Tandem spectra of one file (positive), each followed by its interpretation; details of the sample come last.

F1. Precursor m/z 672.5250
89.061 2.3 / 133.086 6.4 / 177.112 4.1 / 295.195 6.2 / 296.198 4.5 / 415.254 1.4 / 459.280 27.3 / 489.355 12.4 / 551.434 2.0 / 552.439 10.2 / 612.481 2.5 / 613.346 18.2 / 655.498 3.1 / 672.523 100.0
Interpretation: Ion formula probably C34H74NO11+. Likely class: Organooxygen compounds. Elutes at 2.2 min.
Annotated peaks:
- 133.086 C6H13O3+
- 177.112 C8H17O4+
- 295.195 C20H25NO+•
- 296.198 C17H28O4+•
- 415.254 C18H39O10+
- 459.280 C20H43O11+
- 552.439 C33H60O6+•
- 655.498 C34H71O11+ loss of NH3
- 672.523 precursor

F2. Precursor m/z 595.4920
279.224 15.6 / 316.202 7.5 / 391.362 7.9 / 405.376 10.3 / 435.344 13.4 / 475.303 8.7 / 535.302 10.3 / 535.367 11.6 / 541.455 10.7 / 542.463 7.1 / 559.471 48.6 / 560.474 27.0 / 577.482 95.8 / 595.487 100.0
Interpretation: C36H67O6+; most likely C36H66O6 as [M+H]+. No structure assigned. A better scan would help confirm this. Elutes at 2.2 min.
Structure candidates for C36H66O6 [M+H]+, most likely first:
- CCCCCCC(O)CC=CCCCCCCC(C(=O)O)C(=CCC(O)CCCCCC)CCCCCCCC(=O)O 0.15
- CCCCCCC(O)CC=CCCCCCCC(C(=O)O)C(=CCCCCCCCCO)CCCCCCCC(=O)O 0.06
- none of these 0.79
Annotated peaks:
- 405.376 C27H49O2+
- 435.344 C27H47O4+
- 559.471 C36H63O4+ loss of 2 H2O
- 577.482 C36H65O5+ loss of H2O
- 595.487 precursor

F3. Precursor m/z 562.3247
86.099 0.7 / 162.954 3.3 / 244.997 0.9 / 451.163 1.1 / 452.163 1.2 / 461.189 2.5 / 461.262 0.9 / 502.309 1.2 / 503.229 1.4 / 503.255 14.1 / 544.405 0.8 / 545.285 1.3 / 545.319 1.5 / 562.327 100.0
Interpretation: C26H54KNO7P+; most likely C26H54NO7P as [M+K]+. No structure assigned. Likely class: Glycerophospholipids. A better scan would help confirm this. Elutes at 2.2 min.
Annotated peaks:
- 244.997 C7H11KO5P+
- 461.262 C25H43KO3P+
- 502.309 C24H50KNO5P+ loss of C2H4O2
- 503.255 C23H45KO7P+ loss of C3H9N
- 562.327 precursor

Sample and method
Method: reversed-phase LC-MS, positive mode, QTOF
Run type: pooled QC
Study: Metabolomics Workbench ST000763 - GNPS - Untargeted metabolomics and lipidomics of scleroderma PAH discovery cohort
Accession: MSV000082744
